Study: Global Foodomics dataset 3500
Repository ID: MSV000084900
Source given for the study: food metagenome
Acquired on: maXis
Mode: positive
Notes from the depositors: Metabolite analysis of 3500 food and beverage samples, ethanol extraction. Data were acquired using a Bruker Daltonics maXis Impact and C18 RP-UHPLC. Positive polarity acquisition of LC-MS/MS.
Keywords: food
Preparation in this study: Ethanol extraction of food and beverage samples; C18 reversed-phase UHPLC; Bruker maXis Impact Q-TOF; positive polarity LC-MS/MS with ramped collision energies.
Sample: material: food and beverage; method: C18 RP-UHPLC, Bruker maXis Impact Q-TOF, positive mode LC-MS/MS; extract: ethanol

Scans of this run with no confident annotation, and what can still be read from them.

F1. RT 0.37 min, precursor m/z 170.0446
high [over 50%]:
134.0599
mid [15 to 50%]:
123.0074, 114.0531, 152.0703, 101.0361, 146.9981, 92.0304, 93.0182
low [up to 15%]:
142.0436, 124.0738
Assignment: Ion formula probably C7H8NO4+. Some main peaks are unassigned, so the spectrum may be mixed.

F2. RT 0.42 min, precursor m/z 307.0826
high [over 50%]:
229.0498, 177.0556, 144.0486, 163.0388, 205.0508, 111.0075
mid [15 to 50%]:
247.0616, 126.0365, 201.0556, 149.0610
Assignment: Mass differences fit C2H4O2 to 247.0616. Ion formula probably C15H15O7+. The call may need more than this one scan.

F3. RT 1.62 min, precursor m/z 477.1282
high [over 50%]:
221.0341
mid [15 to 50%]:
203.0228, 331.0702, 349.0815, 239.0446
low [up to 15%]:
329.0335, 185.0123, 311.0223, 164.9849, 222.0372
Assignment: Likely metal adduct ion. A better scan would help confirm this. Estimated probability 0.69.

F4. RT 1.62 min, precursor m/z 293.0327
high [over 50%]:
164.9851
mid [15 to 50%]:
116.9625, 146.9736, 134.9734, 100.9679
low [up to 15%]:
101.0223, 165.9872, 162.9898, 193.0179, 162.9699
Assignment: Likely iron adduct ion: FeC9H17O7+. Estimated probability 0.70.

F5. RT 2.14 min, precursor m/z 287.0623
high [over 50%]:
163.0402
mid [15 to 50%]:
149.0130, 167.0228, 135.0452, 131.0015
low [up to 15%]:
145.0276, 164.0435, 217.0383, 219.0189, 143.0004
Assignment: Not annotated.

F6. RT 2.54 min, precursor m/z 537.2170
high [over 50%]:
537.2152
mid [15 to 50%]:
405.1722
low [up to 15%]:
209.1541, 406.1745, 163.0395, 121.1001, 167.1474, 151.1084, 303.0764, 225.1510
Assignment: Mass differences fit C5H8O4 to 405.1722. Low-mass fragments fit 121.1001 C9H13+.

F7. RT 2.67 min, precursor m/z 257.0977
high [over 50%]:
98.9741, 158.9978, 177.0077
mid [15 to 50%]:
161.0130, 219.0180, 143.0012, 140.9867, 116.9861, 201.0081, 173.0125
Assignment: Unknown.

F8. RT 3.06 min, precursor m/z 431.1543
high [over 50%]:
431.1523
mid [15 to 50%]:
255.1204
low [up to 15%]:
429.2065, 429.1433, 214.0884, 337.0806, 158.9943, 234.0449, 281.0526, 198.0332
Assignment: Mass differences fit C6H8O6 to 255.1204.
